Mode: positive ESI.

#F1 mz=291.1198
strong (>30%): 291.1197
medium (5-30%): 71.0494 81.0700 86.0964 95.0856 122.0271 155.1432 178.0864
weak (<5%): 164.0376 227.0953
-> By mass alone: 155.1432 C10H19O+, 95.0856 C7H11+, 86.0964 C5H12N+, 81.0700 C6H9+, 71.0494 C4H7O+. It comes off at 3.7 min.

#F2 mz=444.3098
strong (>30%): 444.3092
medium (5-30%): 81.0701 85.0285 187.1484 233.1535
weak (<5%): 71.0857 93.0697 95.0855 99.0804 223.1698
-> Ranked ion formulas (unconfirmed): C27H42NO4+ 0.84. Under C27H42NO4+: assigned ions: 233.1535 C15H21O2+, 223.1698 C14H23O2+, 187.1484 C14H19+, 99.0804 C6H11O+, 95.0855 C7H11+, 93.0697 C7H9+, 85.0285 C4H5O2+, 81.0701 C6H9+, 71.0857 C5H11+. It comes off at 3.9 min.

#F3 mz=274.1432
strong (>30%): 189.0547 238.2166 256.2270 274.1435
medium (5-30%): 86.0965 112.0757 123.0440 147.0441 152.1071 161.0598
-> Tentatively O=C(C=CC=Cc1ccc(O)c(O)c1)N1CCCCC1 or a related isomer (C16H19NO3, [M+H]+). It comes off at 3.9 min.
Candidates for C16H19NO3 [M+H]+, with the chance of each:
O=C(C=CC=Cc1ccc(O)c(O)c1)N1CCCCC1, p=0.41
other, p=0.59
Annotated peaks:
274.1435: C16H20NO3+ precursor
189.0547: C11H9O3+ (loss of C5H11N)
161.0598: C10H9O2+ (loss of C6H11NO)
152.1071: C9H14NO+ (loss of C7H6O2)
147.0441: C9H7O2+ (loss of C7H13NO)
123.0440: C7H7O2+ (loss of C9H13NO)
112.0757: C6H10NO+ (loss of C10H10O2)
86.0965: C5H12N+ (loss of C11H8O3)

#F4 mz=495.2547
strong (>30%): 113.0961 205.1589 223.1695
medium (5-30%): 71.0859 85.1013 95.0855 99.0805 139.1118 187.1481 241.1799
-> Ranked ion formulas (unconfirmed): C21H39N2O11+ 0.52. Under C21H39N2O11+: assigned ions: 241.1799 C14H25O3+, 223.1695 C14H23O2+, 205.1589 C14H21O+, 187.1481 C14H19+, 139.1118 C9H15O+, 113.0961 C7H13O+, 99.0805 C6H11O+, 95.0855 C7H11+, 85.1013 C6H13+, 71.0859 C5H11+. It comes off at 3.8 min.

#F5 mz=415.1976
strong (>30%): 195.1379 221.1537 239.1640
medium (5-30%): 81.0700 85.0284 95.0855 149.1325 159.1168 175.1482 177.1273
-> By mass alone: 159.1168 C12H15+, 149.1325 C11H17+, 95.0855 C7H11+, 85.0284 C4H5O2+, 81.0700 C6H9+. Ranked ion formulas (unconfirmed): C21H27N4O5+ 0.24. It comes off at 3.7 min.

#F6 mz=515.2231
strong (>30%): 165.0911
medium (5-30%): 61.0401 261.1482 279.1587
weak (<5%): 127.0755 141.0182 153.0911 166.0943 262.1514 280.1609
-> Ranked ion formulas (unconfirmed): C23H35N2O11+ 0.46. It comes off at 3.7 min.

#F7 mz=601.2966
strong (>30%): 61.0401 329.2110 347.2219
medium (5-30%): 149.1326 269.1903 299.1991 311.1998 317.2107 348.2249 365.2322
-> By mass alone: 149.1326 C11H17+. Ranked ion formulas (unconfirmed): C28H45N2O12+ 0.17. It comes off at 3.7 min.

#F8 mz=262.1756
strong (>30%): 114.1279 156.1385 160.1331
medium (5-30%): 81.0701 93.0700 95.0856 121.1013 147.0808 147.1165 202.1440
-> By mass alone: 160.1331 C8H18NO2+, 156.1385 C9H18NO+, 114.1279 C7H16N+, 95.0856 C7H11+, 81.0701 C6H9+. Ranked ion formulas (unconfirmed): C11H24N3O4+ 0.39. It comes off at 3.8 min.

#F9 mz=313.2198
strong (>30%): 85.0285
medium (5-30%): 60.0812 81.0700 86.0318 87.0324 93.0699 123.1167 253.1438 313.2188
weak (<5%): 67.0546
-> Tentatively the lipid CAR 10:2 (C17H29NO4, [M+H]+). The selected precursor is its M+1 isotope peak. It comes off at 3.6 min.

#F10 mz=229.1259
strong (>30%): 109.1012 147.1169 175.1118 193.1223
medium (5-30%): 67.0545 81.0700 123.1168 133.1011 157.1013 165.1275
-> By mass alone: 165.1275 C11H17O+, 123.1168 C9H15+, 109.1012 C8H13+, 81.0700 C6H9+, 67.0545 C5H7+. It comes off at 3.8 min.

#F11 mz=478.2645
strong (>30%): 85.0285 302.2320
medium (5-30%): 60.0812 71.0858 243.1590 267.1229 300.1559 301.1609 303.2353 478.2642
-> Tentative composition C22H40NO10+. This scan alone may not settle the call. It comes off at 3.6 min.
Annotated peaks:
478.2642: C22H40NO10+ precursor
302.2320: C16H32NO4+ (loss of C6H8O6)
243.1590: C13H23O4+
85.0285: C4H5O2+
71.0858: C5H11+

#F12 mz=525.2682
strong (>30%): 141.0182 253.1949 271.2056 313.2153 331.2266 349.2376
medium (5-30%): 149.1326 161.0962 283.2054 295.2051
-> Tentatively CC12CC(=O)C3C(CCC4CC(O)CCC43C)C1CCC2C(=O)COC1OC(C(=O)O)C(O)C(O)C1O or a related isomer (C27H40O10, [M+H]+). Likely class: Steroids and steroid derivatives. It comes off at 3.7 min.
Candidates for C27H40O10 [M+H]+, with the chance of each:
CC12CC(=O)C3C(CCC4CC(O)CCC43C)C1CCC2C(=O)COC1OC(C(=O)O)C(O)C(O)C1O, p=0.28
other, p=0.72
Annotated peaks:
349.2376: C21H33O4+ (loss of C6H8O6)
331.2266: C21H31O3+ (loss of C6H10O7)
313.2153: C21H29O2+
295.2051: C21H27O+
283.2054: C20H27O+
271.2056: C19H27O+
253.1949: C19H25+
161.0962: C11H13O+
149.1326: C11H17+
141.0182: C6H5O4+

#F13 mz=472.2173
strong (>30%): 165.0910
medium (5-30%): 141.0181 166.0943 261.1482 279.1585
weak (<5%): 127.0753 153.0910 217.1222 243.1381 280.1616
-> Likely alpha-CEHC glucuronide, Cc1c(C)c2c(c(C)c1OC1OC(C(=O)O)C(O)C(O)C1O)CCC(C)(CCC(=O)O)O2 or a close isomer (C22H30O10, [M+NH4]+). Likely class: Organooxygen compounds. It comes off at 3.6 min.
Candidates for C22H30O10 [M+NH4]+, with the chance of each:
alpha-CEHC glucuronide, Cc1c(C)c2c(c(C)c1OC1OC(C(=O)O)C(O)C(O)C1O)CCC(C)(CCC(=O)O)O2, p=0.36
other, p=0.64
Annotated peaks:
279.1585: C16H23O4+ (loss of C6H11NO6)
261.1482: C16H21O3+
165.0910: C10H13O2+
141.0181: C6H5O4+

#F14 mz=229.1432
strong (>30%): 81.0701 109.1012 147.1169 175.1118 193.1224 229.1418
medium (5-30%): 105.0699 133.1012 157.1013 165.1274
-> Neutral losses: 2 H2O to 193.1224, 3 H2O to 175.1118, CH2O2 + H2O to 165.1274. By mass alone: 165.1274 C11H17O+, 109.1012 C8H13+, 81.0701 C6H9+. It comes off at 3.8 min.

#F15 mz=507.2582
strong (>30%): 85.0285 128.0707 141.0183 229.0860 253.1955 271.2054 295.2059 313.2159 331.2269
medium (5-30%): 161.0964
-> Neutral losses: C6H8O6 to 331.2269. By mass alone: 141.0183 C6H5O4+, 128.0707 C6H10NO2+, 85.0285 C4H5O2+. It comes off at 3.7 min.

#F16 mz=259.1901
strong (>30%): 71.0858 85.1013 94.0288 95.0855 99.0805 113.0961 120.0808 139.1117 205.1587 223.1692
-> Neutral losses: 2 H2O to 223.1692, 3 H2O to 205.1587. By mass alone: 139.1117 C9H15O+, 120.0808 C8H10N+, 113.0961 C7H13O+, 99.0805 C6H11O+, 95.0855 C7H11+, 85.1013 C6H13+, 71.0858 C5H11+. It comes off at 3.8 min.

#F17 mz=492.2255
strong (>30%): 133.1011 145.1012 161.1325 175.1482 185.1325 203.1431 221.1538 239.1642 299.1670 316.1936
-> Neutral losses: C6H8O6 to 316.1936. By mass alone: 161.1325 C12H17+, 145.1012 C11H13+, 133.1011 C10H13+. Ranked ion formulas (unconfirmed): C22H38NO9S+ 0.45. It comes off at 3.6 min.

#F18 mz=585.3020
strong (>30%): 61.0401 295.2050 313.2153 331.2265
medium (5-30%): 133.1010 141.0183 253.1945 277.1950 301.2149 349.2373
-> By mass alone: 141.0183 C6H5O4+, 133.1010 C10H13+. Ranked ion formulas (unconfirmed): C28H45N2O11+ 0.10. It comes off at 3.6 min.

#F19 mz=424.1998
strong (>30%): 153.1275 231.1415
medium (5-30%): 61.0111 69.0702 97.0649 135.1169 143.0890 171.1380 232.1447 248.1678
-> Neutral losses: C6H8O6 to 248.1678. Ranked ion formulas (unconfirmed): C18H34NO8S+ 0.71. If right, neutral C18H30O8S, [M+NH4]+. Under C18H34NO8S+: peaks explained: 248.1678 C12H26NO2S+, 231.1415 C12H23O2S+, 171.1380 C10H19O2+, 153.1275 C10H17O+, 143.0890 C8H15S+, 135.1169 C10H15+, 97.0649 C6H9O+, 69.0702 C5H9+, 61.0111 C2H5S+. It comes off at 3.8 min.

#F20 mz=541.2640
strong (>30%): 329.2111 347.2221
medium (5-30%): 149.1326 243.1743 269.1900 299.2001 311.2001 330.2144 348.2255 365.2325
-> Tentatively CC12CCC(OC3OC(C(=O)O)C(O)C(O)C3O)CC1CCC1C2C(=O)CC2(C)C1CCC2(O)C(=O)CO or a related isomer (C27H40O11, [M+H]+). It comes off at 3.8 min.
Candidates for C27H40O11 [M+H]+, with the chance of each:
CC12CCC(OC3OC(C(=O)O)C(O)C(O)C3O)CC1CCC1C2C(=O)CC2(C)C1CCC2(O)C(=O)CO, p=0.33
CC12CCC(O)CC1CCC1C2C(=O)CC2(C)C1CCC2(O)C(=O)COC1OC(C(=O)O)C(O)C(O)C1O, p=0.23
other, p=0.44
Annotated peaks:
365.2325: C21H33O5+ (loss of C6H8O6)
347.2221: C21H31O4+ (loss of C6H10O7)
329.2111: C21H29O3+
311.2001: C21H27O2+
299.2001: C20H27O2+
269.1900: C19H25O+
243.1743: C17H23O+
149.1326: C11H17+

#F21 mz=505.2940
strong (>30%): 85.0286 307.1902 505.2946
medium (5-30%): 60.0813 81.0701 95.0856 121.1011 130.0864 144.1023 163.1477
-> By mass alone: 163.1477 C12H19+, 144.1023 C7H14NO2+, 130.0864 C6H12NO2+, 121.1011 C9H13+, 95.0856 C7H11+, 85.0286 C4H5O2+, 81.0701 C6H9+, 60.0813 C3H10N+. Ranked ion formulas (unconfirmed): C24H45N2O7S+ 0.22. It comes off at 3.8 min.

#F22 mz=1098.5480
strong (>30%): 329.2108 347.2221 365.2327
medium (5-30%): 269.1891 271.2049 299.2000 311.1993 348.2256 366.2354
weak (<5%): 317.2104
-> Tentative composition C54H84NO22+. Another ion of the same compound would help confirm this. It comes off at 3.8 min.
Annotated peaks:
365.2327: C21H33O5+
347.2221: C21H31O4+
329.2108: C21H29O3+
317.2104: C20H29O3+
311.1993: C21H27O2+
299.2000: C20H27O2+
271.2049: C19H27O+
269.1891: C19H25O+

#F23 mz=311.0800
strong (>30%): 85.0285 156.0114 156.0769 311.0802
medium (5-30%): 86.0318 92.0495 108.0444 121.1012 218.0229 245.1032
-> [M+H]+ of C12H14N4O4S; best candidate, uncertain: Sulfadimethoxine, COc1cc(NS(=O)(=O)c2ccc(N)cc2)nc(OC)n1. It comes off at 3.6 min.
Candidates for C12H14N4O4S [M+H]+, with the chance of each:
Sulfadimethoxine, COc1cc(NS(=O)(=O)c2ccc(N)cc2)nc(OC)n1, p=0.59
sulphamoprine, COc1cc(OC)nc(NS(=O)(=O)c2ccc(N)cc2)n1, p=0.15
Sulfadoxine, COc1ncnc(NS(=O)(=O)c2ccc(N)cc2)c1OC, p=0.10
other, p=0.16
Annotated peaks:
311.0802: C12H15N4O4S+ precursor
245.1032: C12H13N4O2+ (loss of H2O2S)
218.0229: C6H8N3O4S+ (loss of C6H7N)
156.0769: C6H10N3O2+ (loss of C6H5NO2S)
156.0114: C6H6NO2S+ (loss of C6H9N3O2)
121.1012: C9H13+ (loss of C3H2N4O4S)
108.0444: C6H6NO+
92.0495: C6H6N+
85.0285: C4H5O2+

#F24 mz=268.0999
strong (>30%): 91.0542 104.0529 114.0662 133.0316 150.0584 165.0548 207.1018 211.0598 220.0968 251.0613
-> Likely formula C13H17NO3S ([M+H]+, ion C13H18NO3S+). Likely class: Carboxylic acids and derivatives. This scan alone may not settle the call. It comes off at 3.6 min.
Candidates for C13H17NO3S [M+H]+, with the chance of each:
N-phenylacetyl-methionine, CSCCC(NC(=O)Cc1ccccc1)C(=O)O, p=0.12
other, p=0.88
Annotated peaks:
220.0968: C12H14NO3+ (loss of CH4S)
207.1018: C12H15O3+ (loss of CH3NS)
165.0548: C9H9O3+ (loss of C4H9NS)
150.0584: C5H12NO2S+ (loss of C8H6O)
133.0316: C5H9O2S+ (loss of C8H9NO)
104.0529: C4H10NS+ (loss of C9H8O3)
91.0542: C7H7+ (loss of C6H11NO3S)

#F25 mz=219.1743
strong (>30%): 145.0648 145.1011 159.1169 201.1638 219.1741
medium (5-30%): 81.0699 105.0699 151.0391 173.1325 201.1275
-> Ion formula C15H23O+; adduct and structure open. It comes off at 3.6 min.
Annotated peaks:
219.1741: C15H23O+ precursor
201.1638: C15H21+ (loss of H2O)
173.1325: C13H17+ (loss of C2H6O)
159.1169: C12H15+ (loss of C3H8O)
145.1011: C11H13+ (loss of C4H10O)
105.0699: C8H9+ (loss of C7H14O)
81.0699: C6H9+ (loss of C9H14O)

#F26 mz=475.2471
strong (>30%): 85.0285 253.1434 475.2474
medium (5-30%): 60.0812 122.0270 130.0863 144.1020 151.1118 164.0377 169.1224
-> Likely formula C22H38N2O7S ([M+H]+, ion C22H39N2O7S+). It comes off at 3.8 min.
Candidates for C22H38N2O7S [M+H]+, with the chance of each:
CCCCCC=CC(CC(=O)OC(CC(=O)[O-])C[N+](C)(C)C)SCC(NC(C)=O)C(=O)O (in silico), p=0.15
other, p=0.85
Annotated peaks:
475.2474: C22H39N2O7S+ precursor
253.1434: C14H21O4+
169.1224: C10H17O2+
164.0377: C5H10NO3S+
151.1118: C10H15O+
144.1020: C7H14NO2+
130.0863: C6H12NO2+
122.0270: C3H8NO2S+
85.0285: C4H5O2+
60.0812: C3H10N+

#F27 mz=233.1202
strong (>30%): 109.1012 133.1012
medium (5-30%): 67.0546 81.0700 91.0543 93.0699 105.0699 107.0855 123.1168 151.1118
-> Ranked ion formulas (unconfirmed): C11H21O3S+ 0.83. Under C11H21O3S+: peaks explained: 151.1118 C10H15O+, 133.1012 C10H13+, 123.1168 C9H15+, 109.1012 C8H13+, 107.0855 C8H11+, 105.0699 C8H9+, 93.0699 C7H9+, 91.0543 C7H7+, 81.0700 C6H9+, 67.0546 C5H7+. It comes off at 3.7 min.

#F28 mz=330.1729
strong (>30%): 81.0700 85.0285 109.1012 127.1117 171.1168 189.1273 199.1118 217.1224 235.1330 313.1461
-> Tentative composition C16H28NO4S+. This scan alone may not settle the call. It comes off at 3.6 min.
Annotated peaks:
313.1461: C16H25O4S+ (loss of NH3)
235.1330: C14H19O3+ (loss of C2H9NOS)
217.1224: C14H17O2+ (loss of C2H11NO2S)
199.1118: C14H15O+ (loss of C2H13NO3S)
189.1273: C13H17O+ (loss of C3H11NO3S)
171.1168: C13H15+ (loss of C3H13NO4S)
127.1117: C8H15O+
109.1012: C8H13+
85.0285: C4H5O2+
81.0700: C6H9+

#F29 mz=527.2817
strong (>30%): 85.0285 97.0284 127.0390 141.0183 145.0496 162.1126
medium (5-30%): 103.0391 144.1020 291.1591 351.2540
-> Tentative composition C27H43O10+. This scan alone may not settle the call. It comes off at 3.8 min.
Annotated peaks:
351.2540: C21H35O4+ (loss of C6H8O6)
291.1591: C17H23O4+
145.0496: C6H9O4+
141.0183: C6H5O4+
127.0390: C6H7O3+
103.0391: C4H7O3+
97.0284: C5H5O2+
85.0285: C4H5O2+

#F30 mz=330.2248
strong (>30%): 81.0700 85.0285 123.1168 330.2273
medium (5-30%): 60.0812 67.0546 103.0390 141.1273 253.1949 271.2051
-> By mass alone: 123.1168 C9H15+, 103.0390 C4H7O3+, 85.0285 C4H5O2+, 81.0700 C6H9+, 67.0546 C5H7+, 60.0812 C3H10N+. It comes off at 3.7 min.

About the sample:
Source: Homo sapiens
Instrument: Q Exactive
Run details: clinical group: no diabetes, overweight; material: urine; method: C18 RP-UHPLC, positive mode, Q Exactive
Data set: IIN - Seed Urine Data
Keywords: Urine, Diabetes, Human
MassIVE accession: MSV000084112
